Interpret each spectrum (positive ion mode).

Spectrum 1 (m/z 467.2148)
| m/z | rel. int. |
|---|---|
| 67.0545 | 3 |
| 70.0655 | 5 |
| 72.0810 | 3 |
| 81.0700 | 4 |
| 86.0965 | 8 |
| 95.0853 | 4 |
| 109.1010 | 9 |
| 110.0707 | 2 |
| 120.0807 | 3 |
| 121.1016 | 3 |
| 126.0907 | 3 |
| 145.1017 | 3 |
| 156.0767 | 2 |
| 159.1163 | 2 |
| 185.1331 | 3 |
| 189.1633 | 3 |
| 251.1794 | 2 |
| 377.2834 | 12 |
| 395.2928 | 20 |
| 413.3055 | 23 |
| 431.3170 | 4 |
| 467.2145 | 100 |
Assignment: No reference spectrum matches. Formula: undetermined. Small ions: 159.1163 C12H15+, 156.0767 C6H10N3O2+, 145.1017 C11H13+, 121.1016 C9H13+, 120.0807 C8H10N+, 110.0707 C5H8N3+, 109.1010 C8H13+, 95.0853 C7H11+, 86.0965 C5H12N+, 81.0700 C6H9+, 72.0810 C4H10N+, 70.0655 C4H8N+, 67.0545 C5H7+. Possible markers: 86.0965 (leucine or isoleucine immonium), 70.0655 (proline immonium). tR 205 s.

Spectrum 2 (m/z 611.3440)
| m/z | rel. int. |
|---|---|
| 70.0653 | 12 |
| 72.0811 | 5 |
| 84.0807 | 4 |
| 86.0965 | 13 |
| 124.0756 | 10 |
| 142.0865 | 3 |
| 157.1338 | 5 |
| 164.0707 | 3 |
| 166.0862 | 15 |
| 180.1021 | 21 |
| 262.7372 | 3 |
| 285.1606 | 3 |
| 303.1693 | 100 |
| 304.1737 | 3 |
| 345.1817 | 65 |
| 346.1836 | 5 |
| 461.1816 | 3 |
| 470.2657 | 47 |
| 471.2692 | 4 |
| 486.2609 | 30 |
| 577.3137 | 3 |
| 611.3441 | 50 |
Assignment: Ion C33H47N4O7+, likely [M+H]+ of C33H46N4O7; structure open. Class: Tetrapyrroles and derivatives. (p = 0.83). tR 211 s.
Possible structures for C33H46N4O7 [M+H]+ (probability): CCC1C(C=C2NC(Cc3[nH]c(CC4NC(=O)C(C(C)O)=C4C)c(C)c3CCC(=O)O)=C(CCC(=O)O)C2C)NC(=O)C1C: 0.09 | CCC1C(CC2=NC(Cc3[nH]c(CC4NC(=O)C(CCO)=C4C)c(C)c3CCC(=O)O)C(CCC(=O)O)=C2C)NC(=O)C1C (in silico): 0.07 | CCC1=C(C)C(Cc2[nH]c(Cc3[nH]c(CC4NC(=O)C(C)C4CCO)c(C)c3CCC(=O)O)c(CCC(=O)O)c2C)NC1=O (in silico): 0.04 | other: 0.80
Fragment ions: m/z 611.3441 C33H47N4O7+ precursor | m/z 486.2609 C26H36N3O6+ | m/z 470.2657 C26H36N3O5+ | m/z 345.1817 C19H25N2O4+ | m/z 303.1693 C17H23N2O3+ | m/z 180.1021 C10H14NO2+ | m/z 166.0862 C9H12NO2+ | m/z 157.1338 C8H17N2O+ | m/z 124.0756 C7H10NO+ | m/z 86.0965 C5H12N+ | m/z 72.0811 C4H10N+ | m/z 70.0653 C4H8N+

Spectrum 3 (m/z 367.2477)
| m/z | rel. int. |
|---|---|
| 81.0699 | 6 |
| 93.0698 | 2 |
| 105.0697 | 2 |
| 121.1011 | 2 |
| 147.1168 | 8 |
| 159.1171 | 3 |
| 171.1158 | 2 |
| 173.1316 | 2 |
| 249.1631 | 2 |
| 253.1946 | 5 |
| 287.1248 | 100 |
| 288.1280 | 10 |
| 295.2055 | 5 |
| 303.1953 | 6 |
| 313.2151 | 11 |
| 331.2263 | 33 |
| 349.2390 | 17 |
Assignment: Ion formula probably C21H35O5+. Much of the strong signal is not assigned to this ion. tR 211 s.

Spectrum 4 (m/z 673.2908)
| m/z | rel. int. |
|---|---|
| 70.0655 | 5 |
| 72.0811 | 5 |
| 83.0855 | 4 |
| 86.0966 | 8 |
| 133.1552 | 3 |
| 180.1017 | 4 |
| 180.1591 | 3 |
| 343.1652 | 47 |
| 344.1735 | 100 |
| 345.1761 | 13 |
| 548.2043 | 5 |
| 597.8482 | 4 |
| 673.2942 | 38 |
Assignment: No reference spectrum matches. Formula: undetermined. Small ions: 86.0966 C5H12N+, 72.0811 C4H10N+, 70.0655 C4H8N+. tR 206 s.

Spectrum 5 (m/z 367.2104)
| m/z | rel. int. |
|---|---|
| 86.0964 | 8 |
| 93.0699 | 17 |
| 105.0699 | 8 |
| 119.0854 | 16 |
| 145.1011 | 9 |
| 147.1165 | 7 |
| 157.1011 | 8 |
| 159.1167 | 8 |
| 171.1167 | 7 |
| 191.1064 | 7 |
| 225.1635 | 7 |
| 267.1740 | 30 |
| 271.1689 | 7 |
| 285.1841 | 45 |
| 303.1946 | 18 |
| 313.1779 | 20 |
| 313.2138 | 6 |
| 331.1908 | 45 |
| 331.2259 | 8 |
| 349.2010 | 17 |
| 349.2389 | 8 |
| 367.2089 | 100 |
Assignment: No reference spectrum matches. Formula: undetermined. Neutral losses: H2O to 349.2010, 2 H2O to 331.1908, 3 H2O to 313.1779, CH2O2 + H2O to 303.1946. Small ions: 171.1167 C13H15+, 159.1167 C12H15+, 157.1011 C12H13+, 147.1165 C11H15+, 145.1011 C11H13+, 119.0854 C9H11+, 105.0699 C8H9+, 93.0699 C7H9+, 86.0964 C5H12N+. Possible markers: 86.0964 (leucine or isoleucine immonium). tR 206 s.

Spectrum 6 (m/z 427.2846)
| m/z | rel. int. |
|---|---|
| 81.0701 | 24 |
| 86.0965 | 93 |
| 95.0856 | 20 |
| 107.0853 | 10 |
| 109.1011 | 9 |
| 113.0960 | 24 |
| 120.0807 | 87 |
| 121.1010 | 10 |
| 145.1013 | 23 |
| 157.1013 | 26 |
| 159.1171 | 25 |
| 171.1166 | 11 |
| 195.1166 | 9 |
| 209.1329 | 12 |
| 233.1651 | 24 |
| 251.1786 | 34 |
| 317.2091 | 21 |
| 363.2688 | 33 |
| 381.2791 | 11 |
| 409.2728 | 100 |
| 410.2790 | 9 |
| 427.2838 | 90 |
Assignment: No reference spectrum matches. Formula: undetermined. Neutral losses: CH2O2 to 381.2791, CH2O2 + H2O to 363.2688. Small ions: 171.1166 C13H15+, 159.1171 C12H15+, 157.1013 C12H13+, 145.1013 C11H13+, 121.1010 C9H13+, 120.0807 C8H10N+, 113.0960 C7H13O+, 109.1011 C8H13+, 107.0853 C8H11+, 95.0856 C7H11+, 86.0965 C5H12N+, 81.0701 C6H9+. Possible markers: 120.0807 (phenylalanine immonium), 86.0965 (leucine or isoleucine immonium). tR 209 s.

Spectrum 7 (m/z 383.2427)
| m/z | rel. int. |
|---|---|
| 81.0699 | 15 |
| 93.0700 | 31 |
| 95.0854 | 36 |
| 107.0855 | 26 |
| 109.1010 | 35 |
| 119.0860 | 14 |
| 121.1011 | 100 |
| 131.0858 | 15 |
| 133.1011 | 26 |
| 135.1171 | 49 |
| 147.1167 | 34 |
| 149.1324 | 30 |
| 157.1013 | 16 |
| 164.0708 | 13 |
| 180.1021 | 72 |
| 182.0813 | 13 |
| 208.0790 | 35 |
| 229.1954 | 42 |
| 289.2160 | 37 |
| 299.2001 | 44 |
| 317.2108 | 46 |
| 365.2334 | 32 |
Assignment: Ion formula probably C21H35O6+. This ion alone may not settle the call. (p = 0.86). tR 203 s.
Fragment ions: m/z 365.2334 C21H33O5+ loss of H2O | m/z 317.2108 C20H29O3+ loss of CH6O3 | m/z 299.2001 C20H27O2+ loss of CH8O4 | m/z 289.2160 C19H29O2+ loss of C2H6O4 | m/z 229.1954 C17H25+ | m/z 157.1013 C12H13+ | m/z 149.1324 C11H17+ | m/z 147.1167 C11H15+ | m/z 135.1171 C10H15+ | m/z 133.1011 C10H13+ | m/z 131.0858 C10H11+ | m/z 121.1011 C9H13+ | m/z 119.0860 C9H11+ | m/z 109.1010 C8H13+ | m/z 107.0855 C8H11+ | m/z 95.0854 C7H11+ | m/z 93.0700 C7H9+ | m/z 81.0699 C6H9+

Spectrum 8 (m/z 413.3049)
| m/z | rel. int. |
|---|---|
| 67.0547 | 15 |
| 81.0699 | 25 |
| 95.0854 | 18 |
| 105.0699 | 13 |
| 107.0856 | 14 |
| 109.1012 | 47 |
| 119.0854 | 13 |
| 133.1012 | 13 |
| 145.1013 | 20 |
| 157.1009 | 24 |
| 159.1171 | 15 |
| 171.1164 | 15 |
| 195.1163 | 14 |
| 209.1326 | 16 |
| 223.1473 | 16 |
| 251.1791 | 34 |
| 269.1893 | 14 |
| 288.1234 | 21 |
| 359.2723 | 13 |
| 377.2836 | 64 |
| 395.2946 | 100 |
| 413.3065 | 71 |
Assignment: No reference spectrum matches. Formula: undetermined. Neutral losses: H2O to 395.2946, 2 H2O to 377.2836, 3 H2O to 359.2723. Small ions: 171.1164 C13H15+, 159.1171 C12H15+, 157.1009 C12H13+, 145.1013 C11H13+, 133.1012 C10H13+, 119.0854 C9H11+, 109.1012 C8H13+, 107.0856 C8H11+, 105.0699 C8H9+, 95.0854 C7H11+, 81.0699 C6H9+, 67.0547 C5H7+. tR 204 s.

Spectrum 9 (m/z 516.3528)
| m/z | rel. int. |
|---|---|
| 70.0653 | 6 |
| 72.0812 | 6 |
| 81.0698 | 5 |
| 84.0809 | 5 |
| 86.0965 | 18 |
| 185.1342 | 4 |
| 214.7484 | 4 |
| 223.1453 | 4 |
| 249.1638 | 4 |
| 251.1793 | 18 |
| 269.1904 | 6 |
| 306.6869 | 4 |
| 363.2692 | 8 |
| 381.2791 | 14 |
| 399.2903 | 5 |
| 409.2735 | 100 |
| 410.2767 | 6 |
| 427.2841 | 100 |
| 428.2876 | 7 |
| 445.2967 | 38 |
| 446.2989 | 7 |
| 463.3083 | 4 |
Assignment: Ion C27H50NO8+, likely [M+NH4]+ of C27H46O8; structure open. Class: Steroids and steroid derivatives. (p = 0.86). tR 210 s.
Fragment ions: m/z 445.2967 C27H41O5+ loss of H9NO3 | m/z 427.2841 C27H39O4+ loss of H11NO4 | m/z 399.2903 C26H39O3+ | m/z 381.2791 C26H37O2+ | m/z 269.1904 C19H25O+ | m/z 251.1793 C19H23+ | m/z 249.1638 C19H21+ | m/z 81.0698 C6H9+

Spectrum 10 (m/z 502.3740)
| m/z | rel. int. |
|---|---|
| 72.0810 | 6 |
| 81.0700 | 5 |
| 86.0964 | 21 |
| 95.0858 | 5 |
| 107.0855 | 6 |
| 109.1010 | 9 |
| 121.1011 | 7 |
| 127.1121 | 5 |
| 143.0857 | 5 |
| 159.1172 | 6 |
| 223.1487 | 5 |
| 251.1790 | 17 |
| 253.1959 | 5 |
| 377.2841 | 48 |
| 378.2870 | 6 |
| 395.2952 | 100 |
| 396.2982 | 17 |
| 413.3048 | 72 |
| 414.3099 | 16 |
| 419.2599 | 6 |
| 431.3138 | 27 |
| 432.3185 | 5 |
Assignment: The ion is C27H52NO7+. tR 206 s.

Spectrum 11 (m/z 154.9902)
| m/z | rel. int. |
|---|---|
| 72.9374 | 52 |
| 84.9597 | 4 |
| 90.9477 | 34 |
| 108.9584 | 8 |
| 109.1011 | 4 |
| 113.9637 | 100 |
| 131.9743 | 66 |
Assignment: Reads as inorganic or metal-containing ion. (p = 0.80). tR 208 s.

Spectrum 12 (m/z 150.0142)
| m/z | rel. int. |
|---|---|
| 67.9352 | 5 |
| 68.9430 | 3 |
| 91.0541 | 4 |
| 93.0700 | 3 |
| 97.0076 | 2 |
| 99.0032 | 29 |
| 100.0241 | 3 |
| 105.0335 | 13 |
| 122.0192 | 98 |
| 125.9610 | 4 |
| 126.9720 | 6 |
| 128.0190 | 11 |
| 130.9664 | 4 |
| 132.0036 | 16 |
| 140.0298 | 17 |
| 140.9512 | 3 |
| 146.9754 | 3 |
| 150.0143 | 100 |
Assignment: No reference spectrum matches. Formula: undetermined. Neutral losses: H2O to 132.0036, CO to 122.0192. tR 210 s.

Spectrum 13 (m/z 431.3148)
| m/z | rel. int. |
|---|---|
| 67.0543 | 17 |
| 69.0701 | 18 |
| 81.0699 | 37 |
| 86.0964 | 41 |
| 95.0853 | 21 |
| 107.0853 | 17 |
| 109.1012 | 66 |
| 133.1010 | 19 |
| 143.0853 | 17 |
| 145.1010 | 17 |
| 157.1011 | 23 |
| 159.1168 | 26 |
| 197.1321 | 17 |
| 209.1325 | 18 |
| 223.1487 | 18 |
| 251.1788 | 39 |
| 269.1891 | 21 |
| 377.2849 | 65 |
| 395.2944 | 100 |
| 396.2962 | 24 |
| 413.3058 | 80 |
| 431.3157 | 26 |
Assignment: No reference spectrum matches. Formula: undetermined. Neutral losses: H2O to 413.3058, 2 H2O to 395.2944, 3 H2O to 377.2849. Small ions: 159.1168 C12H15+, 157.1011 C12H13+, 145.1010 C11H13+, 143.0853 C11H11+, 133.1010 C10H13+, 109.1012 C8H13+, 107.0853 C8H11+, 95.0853 C7H11+, 86.0964 C5H12N+, 81.0699 C6H9+, 69.0701 C5H9+, 67.0543 C5H7+. Possible markers: 86.0964 (leucine or isoleucine immonium). tR 204 s.

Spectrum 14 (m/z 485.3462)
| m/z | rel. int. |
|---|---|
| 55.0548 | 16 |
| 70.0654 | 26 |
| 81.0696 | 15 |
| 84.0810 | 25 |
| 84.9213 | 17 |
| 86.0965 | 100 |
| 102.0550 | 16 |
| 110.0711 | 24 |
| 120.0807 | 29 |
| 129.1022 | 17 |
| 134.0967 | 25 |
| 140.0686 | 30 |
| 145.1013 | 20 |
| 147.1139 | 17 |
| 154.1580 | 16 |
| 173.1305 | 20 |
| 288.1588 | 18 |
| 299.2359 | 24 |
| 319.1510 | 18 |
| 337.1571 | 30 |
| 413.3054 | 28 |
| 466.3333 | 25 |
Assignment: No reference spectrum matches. Formula: undetermined. Small ions: 145.1013 C11H13+, 134.0967 C9H12N+, 129.1022 C6H13N2O+, 120.0807 C8H10N+, 110.0711 C5H8N3+, 102.0550 C4H8NO2+, 86.0965 C5H12N+, 84.0810 C5H10N+, 81.0696 C6H9+, 70.0654 C4H8N+, 55.0548 C4H7+. Possible markers: 120.0807 (phenylalanine immonium), 110.0711 (histidine immonium), 86.0965 (leucine or isoleucine immonium). tR 202 s.

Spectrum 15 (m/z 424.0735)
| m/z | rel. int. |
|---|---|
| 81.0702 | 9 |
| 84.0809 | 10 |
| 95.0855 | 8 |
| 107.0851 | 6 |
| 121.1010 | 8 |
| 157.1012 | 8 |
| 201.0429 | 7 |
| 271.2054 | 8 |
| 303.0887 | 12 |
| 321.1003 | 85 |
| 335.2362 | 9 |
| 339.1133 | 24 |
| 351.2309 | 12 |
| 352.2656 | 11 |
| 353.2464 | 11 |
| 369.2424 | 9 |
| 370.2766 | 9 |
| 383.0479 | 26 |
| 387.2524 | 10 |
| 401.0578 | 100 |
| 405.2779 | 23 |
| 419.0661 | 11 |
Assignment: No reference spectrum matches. Formula: undetermined. Small ions: 157.1012 C12H13+, 121.1010 C9H13+, 107.0851 C8H11+, 95.0855 C7H11+, 84.0809 C5H10N+, 81.0702 C6H9+. tR 213 s.

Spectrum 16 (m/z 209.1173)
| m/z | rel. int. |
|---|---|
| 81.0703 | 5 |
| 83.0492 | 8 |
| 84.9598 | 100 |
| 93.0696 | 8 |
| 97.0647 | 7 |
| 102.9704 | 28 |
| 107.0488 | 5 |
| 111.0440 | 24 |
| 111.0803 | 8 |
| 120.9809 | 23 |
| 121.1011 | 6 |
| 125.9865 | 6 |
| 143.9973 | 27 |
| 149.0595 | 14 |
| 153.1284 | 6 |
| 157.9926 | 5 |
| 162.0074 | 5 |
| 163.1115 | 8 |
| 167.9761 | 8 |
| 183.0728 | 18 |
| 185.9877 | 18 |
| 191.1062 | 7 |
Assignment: Likely calcium adduct ion: CaC6H21N2O3+. (p = 0.59). tR 211 s.

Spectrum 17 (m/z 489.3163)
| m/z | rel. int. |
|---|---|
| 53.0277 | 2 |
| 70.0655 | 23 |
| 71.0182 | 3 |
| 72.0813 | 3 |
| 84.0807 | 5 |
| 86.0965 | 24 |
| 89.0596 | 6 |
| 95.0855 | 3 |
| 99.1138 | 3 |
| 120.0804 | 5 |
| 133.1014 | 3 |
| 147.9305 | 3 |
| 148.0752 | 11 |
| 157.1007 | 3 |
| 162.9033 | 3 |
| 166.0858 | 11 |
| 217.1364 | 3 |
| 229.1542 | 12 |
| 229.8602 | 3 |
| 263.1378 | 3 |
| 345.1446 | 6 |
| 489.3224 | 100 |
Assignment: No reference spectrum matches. Candidate ion formulas, none certain: C24H45N2O8+, score 0.23. Small ions: 157.1007 C12H13+, 133.1014 C10H13+, 120.0804 C8H10N+, 95.0855 C7H11+, 89.0596 C4H9O2+, 86.0965 C5H12N+, 84.0807 C5H10N+, 72.0813 C4H10N+, 70.0655 C4H8N+. Possible markers: 120.0804 (phenylalanine immonium), 89.0596 (polyethylene glycol unit), 86.0965 (leucine or isoleucine immonium). tR 212 s.

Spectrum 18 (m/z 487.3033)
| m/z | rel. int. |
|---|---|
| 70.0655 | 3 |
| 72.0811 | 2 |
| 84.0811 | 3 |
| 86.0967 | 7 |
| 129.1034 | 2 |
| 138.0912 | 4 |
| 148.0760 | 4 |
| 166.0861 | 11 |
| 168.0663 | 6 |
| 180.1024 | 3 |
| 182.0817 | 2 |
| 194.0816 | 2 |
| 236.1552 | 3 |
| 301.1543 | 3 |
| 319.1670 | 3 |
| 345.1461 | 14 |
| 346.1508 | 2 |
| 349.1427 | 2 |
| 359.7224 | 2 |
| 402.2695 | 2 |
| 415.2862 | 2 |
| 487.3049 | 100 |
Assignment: Ion formula probably C25H39N6O4+. A better scan would help confirm this. (p = 0.71). tR 213 s.
Fragment ions: m/z 487.3049 C25H39N6O4+ precursor | m/z 301.1543 C17H21N2O3+ | m/z 236.1552 C18H20+• | m/z 194.0816 C10H12NO3+ | m/z 182.0817 C9H12NO3+ | m/z 180.1024 C10H14NO2+ | m/z 168.0663 C8H10NO3+ | m/z 166.0861 C9H12NO2+ | m/z 148.0760 C9H10NO+ | m/z 138.0912 C8H12NO+ | m/z 86.0967 C5H12N+ | m/z 84.0811 C5H10N+ | m/z 72.0811 C4H10N+ | m/z 70.0655 C4H8N+

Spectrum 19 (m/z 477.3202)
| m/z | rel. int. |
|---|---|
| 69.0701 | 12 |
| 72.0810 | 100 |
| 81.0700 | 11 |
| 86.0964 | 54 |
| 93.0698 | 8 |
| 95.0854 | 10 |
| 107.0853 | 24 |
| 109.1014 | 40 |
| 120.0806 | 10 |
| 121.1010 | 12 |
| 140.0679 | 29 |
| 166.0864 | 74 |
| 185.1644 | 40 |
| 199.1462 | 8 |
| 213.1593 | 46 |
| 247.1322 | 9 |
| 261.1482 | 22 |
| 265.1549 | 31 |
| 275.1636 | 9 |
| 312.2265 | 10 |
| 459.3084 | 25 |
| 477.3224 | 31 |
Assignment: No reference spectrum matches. Formula: undetermined. Neutral losses: H2O to 459.3084. Small ions: 121.1010 C9H13+, 120.0806 C8H10N+, 109.1014 C8H13+, 107.0853 C8H11+, 95.0854 C7H11+, 93.0698 C7H9+, 86.0964 C5H12N+, 81.0700 C6H9+, 72.0810 C4H10N+, 69.0701 C5H9+. Possible markers: 86.0964 (leucine or isoleucine immonium). tR 205 s.

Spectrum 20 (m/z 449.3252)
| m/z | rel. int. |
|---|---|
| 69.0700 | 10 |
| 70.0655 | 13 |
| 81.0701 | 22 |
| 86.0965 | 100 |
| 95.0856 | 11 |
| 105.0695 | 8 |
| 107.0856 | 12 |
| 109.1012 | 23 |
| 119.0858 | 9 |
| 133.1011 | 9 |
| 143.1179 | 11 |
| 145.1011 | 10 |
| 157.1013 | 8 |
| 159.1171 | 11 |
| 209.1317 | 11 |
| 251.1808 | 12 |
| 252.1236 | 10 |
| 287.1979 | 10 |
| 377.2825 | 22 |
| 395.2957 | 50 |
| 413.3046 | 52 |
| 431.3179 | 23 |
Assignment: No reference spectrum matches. Formula: undetermined. Neutral losses: 2 H2O to 413.3046. Small ions: 159.1171 C12H15+, 157.1013 C12H13+, 145.1011 C11H13+, 143.1179 C7H15N2O+, 133.1011 C10H13+, 119.0858 C9H11+, 109.1012 C8H13+, 107.0856 C8H11+, 105.0695 C8H9+, 95.0856 C7H11+, 86.0965 C5H12N+, 81.0701 C6H9+, 70.0655 C4H8N+, 69.0700 C5H9+. Possible markers: 86.0965 (leucine or isoleucine immonium). tR 206 s.

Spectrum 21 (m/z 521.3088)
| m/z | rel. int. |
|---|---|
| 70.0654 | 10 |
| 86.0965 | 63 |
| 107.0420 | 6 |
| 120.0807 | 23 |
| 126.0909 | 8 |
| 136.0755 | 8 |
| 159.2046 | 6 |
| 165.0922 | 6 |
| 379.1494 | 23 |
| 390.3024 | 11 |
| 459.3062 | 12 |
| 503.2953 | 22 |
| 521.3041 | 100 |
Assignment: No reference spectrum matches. Formula: undetermined. Small ions: 120.0807 C8H10N+, 86.0965 C5H12N+, 70.0654 C4H8N+. Possible markers: 120.0807 (phenylalanine immonium), 86.0965 (leucine or isoleucine immonium), 70.0654 (proline immonium). tR 209 s.

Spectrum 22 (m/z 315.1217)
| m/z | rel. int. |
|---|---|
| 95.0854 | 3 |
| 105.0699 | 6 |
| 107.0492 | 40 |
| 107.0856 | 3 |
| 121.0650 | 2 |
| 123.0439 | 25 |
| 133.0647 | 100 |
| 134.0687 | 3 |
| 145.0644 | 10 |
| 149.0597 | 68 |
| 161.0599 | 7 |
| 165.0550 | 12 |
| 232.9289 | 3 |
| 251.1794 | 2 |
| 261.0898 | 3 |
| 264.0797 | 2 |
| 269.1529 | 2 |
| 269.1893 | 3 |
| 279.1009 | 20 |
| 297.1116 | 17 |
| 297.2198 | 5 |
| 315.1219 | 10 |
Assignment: [M+H]+ of C18H18O5; a weak lead is 6-Hydroxyenterolactone, O=C1OCC(Cc2cccc(O)c2)C1Cc1cc(O)ccc1O or something close to it. Class: Furanoid lignans. (p = 0.52). tR 213 s.
Possible structures for C18H18O5 [M+H]+ (probability): 5-Hydroxyenterolactone, O=C1OCC(Cc2cccc(O)c2)C1Cc1cc(O)cc(O)c1: 0.26 | 4'-Hydroxyenterolactone, O=C1OCC(Cc2ccc(O)c(O)c2)C1Cc1cccc(O)c1: 0.10 | 4-Hydroxyenterolactone, O=C1OCC(Cc2cccc(O)c2)C1Cc1ccc(O)c(O)c1: 0.08 | 6'-Hydroxyenterolactone, O=C1OCC(Cc2cc(O)ccc2O)C1Cc1cccc(O)c1: 0.04 | 6-Hydroxyenterolactone, O=C1OCC(Cc2cccc(O)c2)C1Cc1cc(O)ccc1O: 0.04 | other: 0.48
Fragment ions: m/z 315.1219 C18H19O5+ precursor | m/z 297.1116 C18H17O4+ loss of H2O | m/z 279.1009 C18H15O3+ loss of 2 H2O | m/z 165.0550 C9H9O3+ | m/z 161.0599 C10H9O2+ | m/z 149.0597 C9H9O2+ | m/z 145.0644 C10H9O+ | m/z 133.0647 C9H9O+ | m/z 123.0439 C7H7O2+ | m/z 107.0492 C7H7O+ | m/z 105.0699 C8H9+

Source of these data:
Source: Rattus norvegicus
Acquired on: maXis
Material: feces
Method: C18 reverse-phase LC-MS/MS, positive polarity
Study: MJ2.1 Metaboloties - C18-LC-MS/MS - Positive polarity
Tags: MJ2.1 metabolites
